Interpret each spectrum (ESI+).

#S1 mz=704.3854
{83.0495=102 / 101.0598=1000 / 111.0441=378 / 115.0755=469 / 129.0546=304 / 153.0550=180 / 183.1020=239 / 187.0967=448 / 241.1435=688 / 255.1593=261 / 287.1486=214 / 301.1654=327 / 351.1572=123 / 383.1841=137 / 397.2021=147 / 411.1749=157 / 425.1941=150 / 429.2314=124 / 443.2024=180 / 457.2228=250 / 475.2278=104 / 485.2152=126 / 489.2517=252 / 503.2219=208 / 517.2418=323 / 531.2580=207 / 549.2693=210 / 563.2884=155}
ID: Ion formula probably C34H58NO14+. (p = 0.59). RT 10.6 min.
Peak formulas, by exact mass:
- 83.0495 C5H7O+
- 101.0598 C5H9O2+
- 111.0441 C6H7O2+
- 115.0755 C6H11O2+
- 129.0546 C6H9O3+
- 153.0550 C8H9O3+
- 183.1020 C10H15O3+
- 187.0967 C9H15O4+
- 241.1435 C13H21O4+
- 255.1593 C14H23O4+
- 287.1486 C14H23O6+
- 301.1654 C15H25O6+

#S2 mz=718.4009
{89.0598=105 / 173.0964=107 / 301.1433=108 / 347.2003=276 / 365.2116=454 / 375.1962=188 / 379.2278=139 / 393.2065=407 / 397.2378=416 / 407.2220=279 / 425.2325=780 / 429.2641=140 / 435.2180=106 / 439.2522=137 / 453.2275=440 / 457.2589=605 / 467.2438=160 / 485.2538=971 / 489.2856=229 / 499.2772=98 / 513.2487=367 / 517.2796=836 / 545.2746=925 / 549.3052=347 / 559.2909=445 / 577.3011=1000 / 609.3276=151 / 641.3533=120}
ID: Low-mass fragments fit 89.0598 C4H9O2+. RT 10.6 min.

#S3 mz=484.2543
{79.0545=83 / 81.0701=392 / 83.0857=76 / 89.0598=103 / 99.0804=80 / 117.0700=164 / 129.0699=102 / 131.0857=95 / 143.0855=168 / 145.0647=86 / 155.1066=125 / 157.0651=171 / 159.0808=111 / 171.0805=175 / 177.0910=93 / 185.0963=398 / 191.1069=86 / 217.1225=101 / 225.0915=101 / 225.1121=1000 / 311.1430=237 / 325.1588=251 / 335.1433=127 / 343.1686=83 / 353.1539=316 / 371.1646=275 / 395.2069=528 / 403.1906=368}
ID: Ion formula probably C24H38NO9+. (p = 0.85). RT 10.6 min.
Peak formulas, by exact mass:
- 79.0545 C6H7+
- 81.0701 C6H9+
- 83.0857 C6H11+
- 89.0598 C4H9O2+
- 99.0804 C6H11O+
- 117.0700 C9H9+
- 129.0699 C10H9+
- 131.0857 C10H11+
- 143.0855 C11H11+
- 145.0647 C10H9O+
- 155.1066 C9H15O2+
- 157.0651 C11H9O+
- 159.0808 C11H11O+
- 171.0805 C12H11O+
- 177.0910 C11H13O2+
- 185.0963 C13H13O+
- 191.1069 C12H15O2+
- 217.1225 C14H17O2+
- 225.0915 C15H13O2+
- 225.1121 C12H17O4+
- 395.2069 C21H31O7+

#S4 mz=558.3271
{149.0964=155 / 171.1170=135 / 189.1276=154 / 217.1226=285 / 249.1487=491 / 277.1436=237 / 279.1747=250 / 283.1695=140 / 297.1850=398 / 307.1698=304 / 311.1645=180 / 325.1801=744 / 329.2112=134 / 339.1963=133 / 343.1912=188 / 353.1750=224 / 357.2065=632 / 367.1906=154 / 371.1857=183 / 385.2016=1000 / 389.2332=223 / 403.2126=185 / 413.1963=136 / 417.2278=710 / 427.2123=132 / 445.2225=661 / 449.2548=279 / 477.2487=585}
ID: Low-mass fragments fit 171.1170 C13H15+, 149.0964 C10H13O+. RT 10.6 min.

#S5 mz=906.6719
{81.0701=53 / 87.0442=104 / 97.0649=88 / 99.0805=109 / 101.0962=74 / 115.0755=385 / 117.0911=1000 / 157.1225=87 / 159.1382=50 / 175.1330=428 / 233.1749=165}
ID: [M+NH4]+ of C45H92O16, probably CC(O)COC(C)COC(C)COC(C)COC(C)COC(C)COC(C)COC(C)COC(C)COC(C)COC(C)COC(C)COC(C)COC(C)COC(C)CO. Class: Organooxygen compounds. (p = 0.77). RT 10.7 min.
Chance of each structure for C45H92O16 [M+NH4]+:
- CC(O)COC(C)COC(C)COC(C)COC(C)COC(C)COC(C)COC(C)COC(C)COC(C)COC(C)COC(C)COC(C)COC(C)COC(C)CO (77%)
- not listed (23%)
Peak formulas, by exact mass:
- 81.0701 C6H9+
- 87.0442 C4H7O2+
- 97.0649 C6H9O+
- 99.0805 C6H11O+
- 101.0962 C6H13O+
- 115.0755 C6H11O2+
- 117.0911 C6H13O2+
- 157.1225 C9H17O2+
- 159.1382 C9H19O2+
- 175.1330 C9H19O3+
- 233.1749 C12H25O4+

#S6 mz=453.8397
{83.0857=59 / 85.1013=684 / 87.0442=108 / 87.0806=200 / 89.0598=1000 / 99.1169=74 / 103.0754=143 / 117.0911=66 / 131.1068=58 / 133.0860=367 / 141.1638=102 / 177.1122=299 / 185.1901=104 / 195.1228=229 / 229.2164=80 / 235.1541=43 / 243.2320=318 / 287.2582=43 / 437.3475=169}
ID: Low-mass fragments fit 141.1638 C10H21+, 133.0860 C6H13O3+, 131.1068 C7H15O2+, 117.0911 C6H13O2+, 103.0754 C5H11O2+, 99.1169 C7H15+, 89.0598 C4H9O2+, 87.0806 C5H11O+, 87.0442 C4H7O2+, 85.1013 C6H13+, 83.0857 C6H11+. Possible markers: 133.0860 (polyethylene glycol unit), 89.0598 (polyethylene glycol unit). RT 10.7 min.

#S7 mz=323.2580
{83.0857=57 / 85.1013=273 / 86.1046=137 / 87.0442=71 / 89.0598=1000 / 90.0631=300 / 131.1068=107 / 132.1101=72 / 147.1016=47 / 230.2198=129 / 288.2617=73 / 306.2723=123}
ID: Ion formula probably C20H35O3+. (p = 0.56). RT 10.7 min.
Peak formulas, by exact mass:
- 83.0857 C6H11+
- 85.1013 C6H13+
- 87.0442 C4H7O2+
- 131.1068 C7H15O2+
- 147.1016 C7H15O3+

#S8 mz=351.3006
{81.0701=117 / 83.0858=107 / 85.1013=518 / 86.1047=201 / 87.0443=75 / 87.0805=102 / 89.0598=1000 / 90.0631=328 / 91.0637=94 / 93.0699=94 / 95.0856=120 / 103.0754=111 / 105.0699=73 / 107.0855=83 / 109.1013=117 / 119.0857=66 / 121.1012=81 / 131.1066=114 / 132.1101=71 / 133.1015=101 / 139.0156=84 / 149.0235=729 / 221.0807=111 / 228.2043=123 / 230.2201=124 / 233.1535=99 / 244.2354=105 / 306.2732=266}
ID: Low-mass fragments fit 133.1015 C10H13+, 131.1066 C7H15O2+, 121.1012 C9H13+, 119.0857 C9H11+, 109.1013 C8H13+, 107.0855 C8H11+, 105.0699 C8H9+, 103.0754 C5H11O2+, 95.0856 C7H11+, 93.0699 C7H9+, 89.0598 C4H9O2+, 87.0805 C5H11O+, 87.0443 C4H7O2+, 85.1013 C6H13+, 83.0858 C6H11+, 81.0701 C6H9+. Possible markers: 89.0598 (polyethylene glycol unit). RT 10.7 min.

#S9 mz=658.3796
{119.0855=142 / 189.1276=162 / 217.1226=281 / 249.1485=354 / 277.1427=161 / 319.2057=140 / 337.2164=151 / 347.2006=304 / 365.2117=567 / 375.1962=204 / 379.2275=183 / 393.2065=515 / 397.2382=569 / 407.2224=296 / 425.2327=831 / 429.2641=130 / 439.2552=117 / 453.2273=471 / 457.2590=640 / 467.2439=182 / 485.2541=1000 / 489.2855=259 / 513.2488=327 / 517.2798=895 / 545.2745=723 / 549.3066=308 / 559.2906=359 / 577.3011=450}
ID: Low-mass fragments fit 119.0855 C9H11+. RT 10.7 min.

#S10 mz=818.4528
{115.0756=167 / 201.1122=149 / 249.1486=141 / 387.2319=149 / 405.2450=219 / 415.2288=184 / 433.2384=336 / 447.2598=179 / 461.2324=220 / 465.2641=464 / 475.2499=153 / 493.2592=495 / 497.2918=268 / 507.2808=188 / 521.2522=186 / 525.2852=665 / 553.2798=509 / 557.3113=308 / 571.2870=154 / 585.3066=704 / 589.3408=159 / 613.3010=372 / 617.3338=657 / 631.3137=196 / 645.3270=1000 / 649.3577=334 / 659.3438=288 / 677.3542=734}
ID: Ion formula probably C40H68NO16+. A better scan would help confirm this. RT 10.7 min.

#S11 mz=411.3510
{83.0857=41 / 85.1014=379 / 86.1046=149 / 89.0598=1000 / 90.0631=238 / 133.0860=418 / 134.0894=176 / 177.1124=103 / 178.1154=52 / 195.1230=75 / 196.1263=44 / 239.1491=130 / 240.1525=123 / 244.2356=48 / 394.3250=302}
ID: Tentatively 2-[2-[2-[2-(2-undecoxyethoxy)ethoxy]ethoxy]ethoxy]ethanol, CCCCCCCCCCCOCCOCCOCCOCCOCCO or a related isomer (C21H44O6, [M+NH4]+). Class: Organooxygen compounds. The selected precursor is its M+1 isotope peak. (p = 0.60). RT 10.7 min.

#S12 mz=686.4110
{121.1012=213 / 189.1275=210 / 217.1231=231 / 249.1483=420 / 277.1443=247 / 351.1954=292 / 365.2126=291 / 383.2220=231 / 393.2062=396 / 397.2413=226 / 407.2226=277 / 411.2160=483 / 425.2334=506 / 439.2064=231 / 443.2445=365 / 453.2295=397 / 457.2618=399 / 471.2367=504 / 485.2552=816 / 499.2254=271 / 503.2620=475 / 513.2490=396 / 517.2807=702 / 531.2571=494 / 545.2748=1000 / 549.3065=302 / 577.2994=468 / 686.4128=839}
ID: Low-mass fragments fit 121.1012 C9H13+. RT 10.8 min.

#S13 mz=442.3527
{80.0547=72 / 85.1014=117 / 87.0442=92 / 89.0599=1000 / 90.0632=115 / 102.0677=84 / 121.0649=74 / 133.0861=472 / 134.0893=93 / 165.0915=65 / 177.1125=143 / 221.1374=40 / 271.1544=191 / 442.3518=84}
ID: Ion C25H48NO5+, likely [M+NH4]+ of C25H44O5; structure open. (p = 0.71). RT 10.8 min.
Peak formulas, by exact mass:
- 85.1014 C6H13+
- 87.0442 C4H7O2+
- 121.0649 C8H9O+
- 165.0915 C10H13O2+
- 271.1544 C14H23O5+
- 442.3518 C25H48NO5+ (precursor)

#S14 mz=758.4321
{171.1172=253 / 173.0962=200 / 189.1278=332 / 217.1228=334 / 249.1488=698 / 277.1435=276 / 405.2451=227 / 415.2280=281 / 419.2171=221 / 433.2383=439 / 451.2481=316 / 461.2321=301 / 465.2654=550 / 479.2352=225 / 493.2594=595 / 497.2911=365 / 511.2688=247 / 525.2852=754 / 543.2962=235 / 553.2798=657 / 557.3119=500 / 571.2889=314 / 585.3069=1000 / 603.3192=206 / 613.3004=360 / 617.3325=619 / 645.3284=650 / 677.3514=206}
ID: Low-mass fragments fit 171.1172 C13H15+. RT 10.8 min.

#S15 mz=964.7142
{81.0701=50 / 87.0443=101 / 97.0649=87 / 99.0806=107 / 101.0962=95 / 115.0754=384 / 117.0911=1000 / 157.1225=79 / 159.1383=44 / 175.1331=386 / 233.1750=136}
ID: [M+NH4]+ of C48H98O17, probably CC(O)COC(C)COC(C)COC(C)COC(C)COC(C)COC(C)COC(C)COC(C)COC(C)COC(C)COC(C)COC(C)COC(C)COC(C)COC(C)CO. Class: Organooxygen compounds. (p = 0.71). RT 10.9 min.
Chance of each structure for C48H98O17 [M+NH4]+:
- CC(O)COC(C)COC(C)COC(C)COC(C)COC(C)COC(C)COC(C)COC(C)COC(C)COC(C)COC(C)COC(C)COC(C)COC(C)COC(C)CO (71%)
- OCCCOCCCOCCCOCCCOCCCOCCCOCCCOCCCOCCCOCCCOCCCOCCCOCCCOCCCOCCCOCCCO (9%)
- not listed (20%)
Peak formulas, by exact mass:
- 81.0701 C6H9+
- 87.0443 C4H7O2+
- 97.0649 C6H9O+
- 99.0806 C6H11O+
- 101.0962 C6H13O+
- 115.0754 C6H11O2+
- 117.0911 C6H13O2+
- 157.1225 C9H17O2+
- 159.1383 C9H19O2+
- 175.1331 C9H19O3+
- 233.1750 C12H25O4+

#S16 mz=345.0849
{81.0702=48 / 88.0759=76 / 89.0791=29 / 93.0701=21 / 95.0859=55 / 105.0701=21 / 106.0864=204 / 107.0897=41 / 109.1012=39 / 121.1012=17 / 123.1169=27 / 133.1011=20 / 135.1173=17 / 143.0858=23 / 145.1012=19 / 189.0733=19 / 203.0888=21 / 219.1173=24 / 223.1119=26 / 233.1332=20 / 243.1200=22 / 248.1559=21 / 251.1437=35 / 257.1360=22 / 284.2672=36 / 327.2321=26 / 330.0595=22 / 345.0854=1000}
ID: Low-mass fragments fit 143.0858 C11H11+, 135.1173 C10H15+, 133.1011 C10H13+, 123.1169 C9H15+, 121.1012 C9H13+, 109.1012 C8H13+, 106.0864 C4H12NO2+, 105.0701 C8H9+, 95.0859 C7H11+, 93.0701 C7H9+, 88.0759 C4H10NO+, 81.0702 C6H9+. Ranked ion formulas (unconfirmed): C13H18N2O7P+ 0.24. RT 11.0 min.

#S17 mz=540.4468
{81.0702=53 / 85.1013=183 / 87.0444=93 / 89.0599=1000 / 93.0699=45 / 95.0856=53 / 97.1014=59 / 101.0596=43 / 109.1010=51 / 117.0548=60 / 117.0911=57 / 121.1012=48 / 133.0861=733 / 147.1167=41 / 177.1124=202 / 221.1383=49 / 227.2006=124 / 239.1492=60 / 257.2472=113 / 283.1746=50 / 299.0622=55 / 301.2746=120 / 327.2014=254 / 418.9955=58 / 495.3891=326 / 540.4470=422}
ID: Tentatively CCCCCCCCCCCCCCOCCOCCOCCOCCOCCOCCOCCO or a related isomer (C28H58O8, [M+NH4]+). Class: Organooxygen compounds. (p = 0.52). RT 11.0 min.
Chance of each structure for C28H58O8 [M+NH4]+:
- CCCCCCCCCCCCCCOCCOCCOCCOCCOCCOCCOCCO (42%)
- not listed (58%)
Peak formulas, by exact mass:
- 81.0702 C6H9+
- 85.1013 C6H13+
- 87.0444 C4H7O2+
- 93.0699 C7H9+
- 95.0856 C7H11+
- 97.1014 C7H13+
- 101.0596 C5H9O2+
- 109.1010 C8H13+
- 117.0548 C5H9O3+
- 117.0911 C6H13O2+
- 121.1012 C9H13+
- 147.1167 C11H15+
- 227.2006 C14H27O2+
- 239.1492 C10H23O6+
- 257.2472 C16H33O2+
- 283.1746 C12H27O7+
- 327.2014 C14H31O8+
- 495.3891 C26H55O8+
- 540.4470 C28H62NO8+ (precursor)

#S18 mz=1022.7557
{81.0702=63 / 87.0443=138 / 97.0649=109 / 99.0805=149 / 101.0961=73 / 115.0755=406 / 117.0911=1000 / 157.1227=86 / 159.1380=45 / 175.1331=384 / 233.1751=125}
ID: Tentatively CC(O)COC(C)COC(C)COC(C)COC(C)COC(C)COC(C)COC(C)COC(C)COC(C)COC(C)COC(C)COC(C)COC(C)COC(C)COC(C)COC(C)CO (C51H104O18, [M+NH4]+). (p = 0.61). RT 11.0 min.
Chance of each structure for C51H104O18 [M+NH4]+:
- CC(O)COC(C)COC(C)COC(C)COC(C)COC(C)COC(C)COC(C)COC(C)COC(C)COC(C)COC(C)COC(C)COC(C)COC(C)COC(C)COC(C)CO (61%)
- not listed (39%)
Peak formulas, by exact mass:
- 81.0702 C6H9+
- 87.0443 C4H7O2+
- 97.0649 C6H9O+
- 99.0805 C6H11O+
- 101.0961 C6H13O+
- 115.0755 C6H11O2+
- 117.0911 C6H13O2+
- 157.1227 C9H17O2+
- 159.1380 C9H19O2+
- 175.1331 C9H19O3+
- 233.1751 C12H25O4+

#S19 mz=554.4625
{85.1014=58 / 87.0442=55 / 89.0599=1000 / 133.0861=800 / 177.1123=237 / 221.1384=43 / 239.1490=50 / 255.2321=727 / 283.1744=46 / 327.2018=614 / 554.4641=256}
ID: Ion formula probably C29H64NO8+. (p = 0.56). RT 11.1 min.
Chance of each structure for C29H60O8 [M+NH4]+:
- CCCCCCCCCCCCCCCOCCOCCOCCOCCOCCOCCOCCO (36%)
- not listed (64%)
Peak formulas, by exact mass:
- 85.1014 C6H13+
- 87.0442 C4H7O2+
- 239.1490 C10H23O6+
- 255.2321 C16H31O2+
- 283.1744 C12H27O7+
- 327.2018 C14H31O8+
- 554.4641 C29H64NO8+ (precursor)

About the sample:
Source given for the study: environmental samples
Mass spectrometer: Q Exactive
Study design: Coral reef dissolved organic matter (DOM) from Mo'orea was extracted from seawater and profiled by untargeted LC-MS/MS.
Method: Q Exactive LC-MS/MS, PPL extract
Setting: coral reef, Mo'orea
Material: seawater DOM (PPL extract)
Data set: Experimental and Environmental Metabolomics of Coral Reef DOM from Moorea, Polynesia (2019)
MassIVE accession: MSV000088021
